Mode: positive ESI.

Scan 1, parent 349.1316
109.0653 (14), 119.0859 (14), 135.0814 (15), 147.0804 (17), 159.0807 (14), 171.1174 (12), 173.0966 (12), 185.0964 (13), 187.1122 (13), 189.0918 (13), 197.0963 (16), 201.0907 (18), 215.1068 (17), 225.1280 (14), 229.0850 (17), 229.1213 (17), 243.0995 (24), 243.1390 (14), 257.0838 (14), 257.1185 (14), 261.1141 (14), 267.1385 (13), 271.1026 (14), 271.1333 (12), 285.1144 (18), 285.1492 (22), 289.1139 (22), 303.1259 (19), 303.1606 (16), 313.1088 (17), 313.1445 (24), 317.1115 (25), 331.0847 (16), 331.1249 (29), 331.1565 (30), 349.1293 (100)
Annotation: Reads as calcium adduct ion (CaC15H26O5Na+). Observed at 3.5 min.

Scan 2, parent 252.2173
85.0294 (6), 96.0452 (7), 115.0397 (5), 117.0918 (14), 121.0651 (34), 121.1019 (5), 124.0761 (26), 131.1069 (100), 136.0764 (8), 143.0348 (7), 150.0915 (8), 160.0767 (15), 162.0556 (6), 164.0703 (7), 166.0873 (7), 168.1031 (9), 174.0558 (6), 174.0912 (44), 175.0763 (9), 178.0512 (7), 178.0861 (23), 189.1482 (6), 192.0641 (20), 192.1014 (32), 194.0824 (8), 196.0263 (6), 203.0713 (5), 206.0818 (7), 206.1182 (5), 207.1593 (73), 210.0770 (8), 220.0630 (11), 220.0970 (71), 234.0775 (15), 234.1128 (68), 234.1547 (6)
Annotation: Tentative composition C12H30NO4+. This scan alone may not settle the call. Observed at 3.4 min.

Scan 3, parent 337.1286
105.0704 (17, C8H9+), 119.0859 (19, C9H11+), 124.0761 (95), 143.0859 (17, C11H11+ loss of C6H10O7), 157.1014 (19, C12H13+ loss of C5H8O7), 173.0966 (22, C12H13O+ loss of C5H8O6), 175.0756 (19, C11H11O2+ loss of C6H10O5), 175.1123 (19, C12H15O+ loss of C5H6O6), 185.0966 (22, C13H13O+ loss of C4H8O6), 188.1066 (17), 189.0908 (17, C12H13O2+ loss of C5H8O5), 199.1126 (17, C14H15O+ loss of C3H6O6), 203.1073 (24, C13H15O2+ loss of C4H6O5), 213.0920 (23, C14H13O2+ loss of C3H8O5), 213.1284 (17, C15H17O+ loss of C2H4O6), 217.0494 (16, C12H9O4+ loss of C5H12O3), 217.0848 (27), 217.1221 (18, C14H17O2+ loss of C3H4O5), 227.1067 (22, C15H15O2+ loss of C2H6O5), 231.0658 (19, C13H11O4+ loss of C4H10O3), 231.1013 (29, C14H15O3+ loss of C3H6O4), 231.1379 (17, C15H19O2+ loss of C2H2O5), 245.1171 (29, C15H17O3+ loss of C2H4O4), 259.0594 (17), 259.0953 (28), 259.1331 (19, C16H19O3+ loss of CH2O4), 273.1126 (26, C16H17O4+ loss of CH2O2 + H2O), 273.1465 (22), 277.0729 (21, C14H13O6+ loss of C3H8O), 277.1088 (23, C15H17O5+ loss of C2H4O2), 291.1244 (28, C16H19O5+ loss of CH2O2), 301.1443 (22), 305.1100 (26), 319.1202 (46, C17H19O6+ loss of H2O), 319.1565 (35), 337.1287 (100, C17H21O7+ precursor)
Annotation: Composition C17H21O7+; not identified further. This scan alone may not settle the call. Observed at 3.4 min.

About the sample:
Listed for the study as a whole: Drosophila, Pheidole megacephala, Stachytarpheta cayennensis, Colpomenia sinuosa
Instrument: Q Exactive
Preparation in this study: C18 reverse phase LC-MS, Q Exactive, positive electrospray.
Material: seawater dissolved organic matter
Latitude and longitude as deposited: 21.63 N, 158.05 W
Extract: methanol (100%)
Method: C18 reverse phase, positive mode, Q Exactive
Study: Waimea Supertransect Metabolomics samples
